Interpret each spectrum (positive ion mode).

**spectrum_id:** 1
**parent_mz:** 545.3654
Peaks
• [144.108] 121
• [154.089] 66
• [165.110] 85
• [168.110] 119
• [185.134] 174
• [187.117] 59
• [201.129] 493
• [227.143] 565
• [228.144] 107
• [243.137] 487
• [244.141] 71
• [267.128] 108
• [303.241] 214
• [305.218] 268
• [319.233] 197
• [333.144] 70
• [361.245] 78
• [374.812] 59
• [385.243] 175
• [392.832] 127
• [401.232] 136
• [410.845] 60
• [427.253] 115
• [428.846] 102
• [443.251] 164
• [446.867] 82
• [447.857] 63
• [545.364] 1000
[M+H]+ of C25H48N6O7; best candidate, uncertain: CC(=O)N(O)CCCCCNC(=O)CCC(=O)N(O)CCCCCNC(=O)CCC(=O)NCCCCCN. Class: Fatty Acyls. Confidence 0.67. RT 75 s.
Structure candidates for C25H48N6O7 [M+H]+, most likely first: 67% CC(=O)N(O)CCCCCNC(=O)CCC(=O)N(O)CCCCCNC(=O)CCC(=O)NCCCCCN; 33% not listed
Fragment ions: 185.134 C14H17+; 201.129 C14H17O+; 227.143 C16H19O+; 267.128 C8H19N4O6+; 305.218 C13H29N4O4+; 319.233 C14H31N4O4+; 333.144 C12H21N4O7+; 361.245 C16H33N4O5+; 427.253 C20H35N4O6+; 443.251 C20H35N4O7+; 545.364 precursor

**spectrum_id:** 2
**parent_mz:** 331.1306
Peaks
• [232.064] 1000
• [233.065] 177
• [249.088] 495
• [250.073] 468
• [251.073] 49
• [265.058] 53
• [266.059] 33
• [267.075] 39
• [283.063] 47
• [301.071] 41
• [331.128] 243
Ranked ion formulas (unconfirmed): C17H19N2O5+ (score 0.19, explains 79%). RT 153 s.

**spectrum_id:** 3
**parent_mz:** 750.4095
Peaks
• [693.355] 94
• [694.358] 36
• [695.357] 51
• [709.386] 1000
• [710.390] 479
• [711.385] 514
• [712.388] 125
Ranked ion formulas (unconfirmed): C39H60NO13+ (score 0.11, explains 94%). RT 561 s.

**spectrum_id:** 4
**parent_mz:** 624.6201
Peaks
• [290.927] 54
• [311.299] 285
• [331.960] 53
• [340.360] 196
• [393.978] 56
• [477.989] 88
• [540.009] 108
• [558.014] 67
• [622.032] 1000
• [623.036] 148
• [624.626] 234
Tentative composition C40H82NO3+. Some main peaks are unassigned, so the spectrum may be mixed. RT 631 s.

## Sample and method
Listed for the study as a whole: Streptomyces cattleya RLe1, Streptomyces mobaraensis RLe3, Streptomyces albospinus RLe7, Streptomyces lividans RLe9
Acquired on: micrOTOF-Q II
Preparation in this study: Colonies excised from agar after 96 h, extracted with 1 mL ACN:MeOH or ACN:water, with or without 0.1% formic acid, sonicated. UPLC C18 Kinetex, water/ACN gradient with formic acid, micrOTOF-QII positive ESI.
Medium: solid medium
Time: 96 hours
Study: Lychnophora ericoides Endophytes Coculture 02
Tags: Lychnophora ericoides, Actinobacteria, Endophytes, Fungi, Streptomyces, Kitasatospora
